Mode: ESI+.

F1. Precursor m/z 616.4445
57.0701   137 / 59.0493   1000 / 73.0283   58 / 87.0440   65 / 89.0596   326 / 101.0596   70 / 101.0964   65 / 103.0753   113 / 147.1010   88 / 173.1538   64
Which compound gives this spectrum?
Fragments with one fitting formula: 173.1538 C10H21O2+, 147.1010 C7H15O3+, 103.0753 C5H11O2+, 101.0964 C6H13O+, 101.0596 C5H9O2+, 89.0596 C4H9O2+, 87.0440 C4H7O2+, 73.0283 C3H5O2+, 59.0493 C3H7O+, 57.0701 C4H9+. Commonly read as 89.0596 (polyethylene glycol unit), though other structures fit. Formula: undetermined. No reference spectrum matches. Observed at 480 s.

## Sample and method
Source: Mus musculus
Instrument: Q Exactive
Extract: 70% methanol
Material: blood serum
Genotype: Baat knockout
Dataset: BAAT knockout mouse metabolome
